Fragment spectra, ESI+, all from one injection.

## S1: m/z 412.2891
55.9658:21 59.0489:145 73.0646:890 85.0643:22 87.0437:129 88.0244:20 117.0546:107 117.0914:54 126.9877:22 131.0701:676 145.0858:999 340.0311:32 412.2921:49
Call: Tentative composition C19H42NO8+. Confidence 0.81. Observed at 743 s.
Fragment ions: m/z 59.0489 C3H7O+ | m/z 73.0646 C4H9O+ | m/z 87.0437 C4H7O2+ | m/z 117.0546 C5H9O3+ | m/z 117.0914 C6H13O2+ | m/z 131.0701 C6H11O3+ | m/z 145.0858 C7H13O3+ | m/z 412.2921 C19H42NO8+ precursor

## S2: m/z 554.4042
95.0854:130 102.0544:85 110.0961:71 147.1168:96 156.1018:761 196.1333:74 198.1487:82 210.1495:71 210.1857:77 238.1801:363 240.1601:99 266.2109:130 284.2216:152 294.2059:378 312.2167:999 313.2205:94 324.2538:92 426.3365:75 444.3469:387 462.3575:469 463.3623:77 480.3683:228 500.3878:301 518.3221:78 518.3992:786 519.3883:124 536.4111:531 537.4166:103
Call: Ion C31H56NO7+, likely [M+H]+ of C31H55NO7; structure open. A better scan would help confirm this. Confidence 0.78. Observed at 749 s.
Fragment ions: m/z 95.0854 C7H11+ | m/z 102.0544 C4H8NO2+ | m/z 110.0961 C7H12N+ | m/z 147.1168 C11H15+ | m/z 156.1018 C8H14NO2+ | m/z 196.1333 C11H18NO2+ | m/z 198.1487 C11H20NO2+ | m/z 210.1495 C12H20NO2+ | m/z 210.1857 C13H24NO+ | m/z 238.1801 C14H24NO2+ | m/z 240.1601 C13H22NO3+ | m/z 266.2109 C16H28NO2+ | m/z 284.2216 C16H30NO3+ | m/z 294.2059 C17H28NO3+ | m/z 312.2167 C17H30NO4+ | m/z 324.2538 C19H34NO3+ | m/z 426.3365 C28H44NO2+ | m/z 444.3469 C28H46NO3+ | m/z 462.3575 C28H48NO4+ (C3H8O3 lost) | m/z 480.3683 C28H50NO5+ (C3H6O2 lost)

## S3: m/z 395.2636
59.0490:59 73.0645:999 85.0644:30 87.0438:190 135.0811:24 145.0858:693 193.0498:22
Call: Tentative composition C19H39O8+. Confidence 0.55. Observed at 748 s.
Fragment ions: m/z 59.0490 C3H7O+ | m/z 73.0645 C4H9O+ | m/z 87.0438 C4H7O2+ | m/z 145.0858 C7H13O3+

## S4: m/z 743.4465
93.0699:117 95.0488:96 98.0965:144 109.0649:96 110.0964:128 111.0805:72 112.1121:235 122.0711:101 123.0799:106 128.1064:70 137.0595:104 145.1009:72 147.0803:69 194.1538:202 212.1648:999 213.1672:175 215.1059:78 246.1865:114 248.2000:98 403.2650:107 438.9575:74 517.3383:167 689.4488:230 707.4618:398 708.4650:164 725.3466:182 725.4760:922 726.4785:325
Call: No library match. Formula: undetermined. Low-mass fragments fit 145.1009 C11H13+, 128.1064 C7H14NO+, 122.0711 C6H8N3+, 112.1121 C7H14N+, 111.0805 C7H11O+, 110.0964 C7H12N+, 109.0649 C7H9O+, 98.0965 C6H12N+, 95.0488 C6H7O+, 93.0699 C7H9+. Observed at 753 s.

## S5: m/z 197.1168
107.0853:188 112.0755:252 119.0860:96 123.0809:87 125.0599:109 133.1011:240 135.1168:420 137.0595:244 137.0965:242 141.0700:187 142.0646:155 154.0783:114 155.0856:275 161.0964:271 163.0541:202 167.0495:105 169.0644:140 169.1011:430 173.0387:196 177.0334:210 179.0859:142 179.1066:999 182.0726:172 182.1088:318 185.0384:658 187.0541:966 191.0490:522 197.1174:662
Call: Likely Loliolide, CC1(C)CC(O)CC2(C)OC(=O)C=C12 or a close isomer (C11H16O3, [M+H]+). Observed at 740 s.

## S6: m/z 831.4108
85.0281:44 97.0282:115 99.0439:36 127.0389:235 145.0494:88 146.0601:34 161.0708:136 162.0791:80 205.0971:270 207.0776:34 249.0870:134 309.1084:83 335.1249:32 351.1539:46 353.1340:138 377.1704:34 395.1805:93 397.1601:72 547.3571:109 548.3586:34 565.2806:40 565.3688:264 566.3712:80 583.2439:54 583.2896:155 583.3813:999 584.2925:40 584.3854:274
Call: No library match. Formula: undetermined. Low-mass fragments fit 145.0494 C6H9O4+, 127.0389 C6H7O3+, 97.0282 C5H5O2+. Observed at 764 s.

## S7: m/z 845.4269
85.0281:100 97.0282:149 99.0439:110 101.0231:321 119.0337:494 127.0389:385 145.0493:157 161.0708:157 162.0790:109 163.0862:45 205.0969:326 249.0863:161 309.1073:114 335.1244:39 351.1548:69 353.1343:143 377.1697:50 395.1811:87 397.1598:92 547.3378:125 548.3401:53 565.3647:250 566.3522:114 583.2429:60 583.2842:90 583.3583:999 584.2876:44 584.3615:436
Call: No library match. Formula: undetermined. Low-mass fragments fit 145.0493 C6H9O4+, 127.0389 C6H7O3+, 119.0337 C4H7O4+, 101.0231 C4H5O3+, 99.0439 C5H7O2+, 97.0282 C5H5O2+, 85.0281 C4H5O2+. Observed at 765 s.

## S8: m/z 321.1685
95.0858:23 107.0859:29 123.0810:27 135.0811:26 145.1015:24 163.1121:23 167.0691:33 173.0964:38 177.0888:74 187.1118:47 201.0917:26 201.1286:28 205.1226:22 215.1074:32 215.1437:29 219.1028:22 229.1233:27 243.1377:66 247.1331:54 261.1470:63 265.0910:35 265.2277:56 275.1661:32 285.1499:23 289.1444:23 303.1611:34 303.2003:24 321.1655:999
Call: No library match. Formula: undetermined. Losses from the precursor: C2H4O2 to 261.1470. Low-mass fragments fit 163.1121 C11H15O+, 145.1015 C11H13+, 107.0859 C8H11+, 95.0858 C7H11+. Observed at 745 s.

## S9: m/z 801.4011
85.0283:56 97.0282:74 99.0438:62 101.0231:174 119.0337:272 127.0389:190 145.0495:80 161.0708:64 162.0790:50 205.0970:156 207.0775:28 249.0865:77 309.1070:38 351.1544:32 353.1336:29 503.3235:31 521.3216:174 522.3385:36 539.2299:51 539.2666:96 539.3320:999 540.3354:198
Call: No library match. Formula: undetermined. Low-mass fragments fit 145.0495 C6H9O4+, 127.0389 C6H7O3+, 119.0337 C4H7O4+, 101.0231 C4H5O3+, 99.0438 C5H7O2+, 97.0282 C5H5O2+, 85.0283 C4H5O2+. Observed at 766 s.

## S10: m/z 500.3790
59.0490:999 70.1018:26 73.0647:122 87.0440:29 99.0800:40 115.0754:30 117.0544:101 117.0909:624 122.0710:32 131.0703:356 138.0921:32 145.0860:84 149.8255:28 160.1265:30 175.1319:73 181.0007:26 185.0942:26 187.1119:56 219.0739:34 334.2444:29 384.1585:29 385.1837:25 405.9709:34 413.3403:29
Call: Likely PPG (8), CC(O)COC(C)COC(C)COC(C)COC(C)COC(C)COC(C)COC(C)CO (C24H50O9, [M+NH4]+). Likely class: Organooxygen compounds. Confidence 0.74. Observed at 768 s.
Fragment ions: m/z 59.0490 C3H7O+ | m/z 73.0647 C4H9O+ | m/z 117.0544 C5H9O3+ | m/z 117.0909 C6H13O2+ | m/z 131.0703 C6H11O3+ | m/z 145.0860 C7H13O3+ | m/z 175.1319 C9H19O3+ | m/z 187.1119 C13H15O+
Possible structures for C24H50O9 [M+NH4]+ (probability): PPG (8), CC(O)COC(C)COC(C)COC(C)COC(C)COC(C)COC(C)COC(C)CO: 0.74 | CC(O)COCC(C)OC(C)(C)OC(C)COCC(C)OC(C)(C)OC(C)COCC(C)O: 0.05 | not listed: 0.21

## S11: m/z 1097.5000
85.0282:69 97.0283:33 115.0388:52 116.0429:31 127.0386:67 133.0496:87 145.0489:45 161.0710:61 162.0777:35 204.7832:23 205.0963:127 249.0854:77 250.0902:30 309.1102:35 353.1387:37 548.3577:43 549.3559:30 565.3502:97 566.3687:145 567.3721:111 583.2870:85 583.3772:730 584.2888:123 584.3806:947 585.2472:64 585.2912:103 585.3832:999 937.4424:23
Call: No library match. Formula: undetermined. Low-mass fragments fit 133.0496 C5H9O4+, 127.0386 C6H7O3+, 115.0388 C5H7O3+, 85.0282 C4H5O2+. Observed at 726 s.

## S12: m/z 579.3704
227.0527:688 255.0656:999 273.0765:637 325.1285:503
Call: Tentative composition C27H56NaO11+. Another ion of the same compound would help confirm this. Observed at 727 s.

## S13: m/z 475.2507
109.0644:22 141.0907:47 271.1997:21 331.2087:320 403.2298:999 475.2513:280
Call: Ion C21H40NaO10+, likely [M+Na]+ of C21H40O10; structure open. Likely class: Carboxylic acids and derivatives. Confidence 0.83. Observed at 746 s.
Fragment ions: m/z 141.0907 C8H13O2+ | m/z 331.2087 C15H32NaO6+ | m/z 403.2298 C18H36NaO8+ (C3H4O2 lost) | m/z 475.2513 C21H40NaO10+ precursor

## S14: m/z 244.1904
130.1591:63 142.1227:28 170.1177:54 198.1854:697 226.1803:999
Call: [M+H]+ of C13H25NO3; best candidate, uncertain: 5-(dibutylamino)-5-oxopentanoic acid, CCCCN(CCCC)C(=O)CCCC(=O)O. Likely class: Fatty Acyls. Confidence 0.52. Observed at 763 s.
Fragment ions: m/z 130.1591 C8H20N+ | m/z 170.1177 C9H16NO2+ (C4H10O lost) | m/z 198.1854 C12H24NO+ (CH2O2 lost) | m/z 226.1803 C13H24NO2+ (H2O lost)
Possible structures for C13H25NO3 [M+H]+ (probability): 5-(dibutylamino)-5-oxopentanoic acid, CCCCN(CCCC)C(=O)CCCC(=O)O: 0.52 | 5-[bis(2-methylpropyl)amino]-5-oxopentanoic acid, CC(C)CN(CC(C)C)C(=O)CCCC(=O)O: 0.05 | not listed: 0.43

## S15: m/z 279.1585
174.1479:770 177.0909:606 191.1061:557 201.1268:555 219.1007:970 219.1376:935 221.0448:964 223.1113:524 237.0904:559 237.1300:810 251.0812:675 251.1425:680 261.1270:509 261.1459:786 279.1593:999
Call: Composition C16H23O4+; not identified further. Observed at 721 s.

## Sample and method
Source given for the study: environmental samples
MS platform: Q Exactive
Study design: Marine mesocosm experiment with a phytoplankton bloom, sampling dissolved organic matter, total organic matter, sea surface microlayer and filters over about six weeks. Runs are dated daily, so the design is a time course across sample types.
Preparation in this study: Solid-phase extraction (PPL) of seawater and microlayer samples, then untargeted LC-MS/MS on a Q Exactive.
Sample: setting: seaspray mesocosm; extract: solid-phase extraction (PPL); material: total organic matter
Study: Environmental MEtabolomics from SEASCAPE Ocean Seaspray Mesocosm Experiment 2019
